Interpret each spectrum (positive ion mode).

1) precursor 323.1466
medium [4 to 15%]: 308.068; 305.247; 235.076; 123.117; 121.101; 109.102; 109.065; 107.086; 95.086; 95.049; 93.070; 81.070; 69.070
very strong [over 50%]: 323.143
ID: Ranked ion formulas (unconfirmed): C15H24NaO6+, score 0.09. By mass alone: 123.117 C9H15+, 121.101 C9H13+, 109.102 C8H13+, 109.065 C7H9O+, 107.086 C8H11+, 95.086 C7H11+, 95.049 C6H7O+, 93.070 C7H9+, 81.070 C6H9+, 69.070 C5H9+. The spectrum may be mixed. RT = 5.7 min Collision energy 40.

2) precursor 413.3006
medium [4 to 15%]: 359.268; 355.210; 353.229; 325.198; 217.206; 95.086 [C7H11+]; 81.070 [C6H9+]; 67.055 [C5H7+]
strong [15 to 50%]: 395.291 [C22H39N2O4+ (loss of H2O)]; 395.239; 377.279; 72.081 [C4H10N+]; 70.066 [C4H8N+]
very strong [over 50%]: 413.302 [C22H41N2O5+ precursor]
ID: Best ion formula, uncertain: C22H41N2O5+. (p = 0.54) The spectrum may be mixed. RT = 5.7 min Collision energy 40.

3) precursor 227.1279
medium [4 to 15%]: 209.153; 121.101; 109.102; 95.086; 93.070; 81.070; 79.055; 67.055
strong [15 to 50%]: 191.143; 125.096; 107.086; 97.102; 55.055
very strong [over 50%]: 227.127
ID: Ranked ion formulas (unconfirmed): C12H19O4+, score 0.82. The first would be C12H18O4 as [M+H]+. Under C12H19O4+: assigned ions: 125.096 C8H13O+, 121.101 C9H13+, 109.102 C8H13+, 107.086 C8H11+, 97.102 C7H13+, 95.086 C7H11+, 93.070 C7H9+, 81.070 C6H9+, 79.055 C6H7+, 67.055 C5H7+, 55.055 C4H7+. Mass differences fit C5H8O4 to 95.086, C6H10O4 to 81.070. The spectrum may be mixed. RT = 5.7 min Collision energy 40.

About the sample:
Organism or sample type: Triticum aestivum
Mass spectrometer: Thermo Q Exactive HF-X Orbitrap
Material: grain
Strain: Zhoumai 22
Method: positive polarity, C18
Extract: 80% methanol
Sample metadata: chromatography: Reversed phase; Thermo Hypersil GOLD C18 (100 x 2.1mm, 1.9um); cultivar: ZM22
Dataset: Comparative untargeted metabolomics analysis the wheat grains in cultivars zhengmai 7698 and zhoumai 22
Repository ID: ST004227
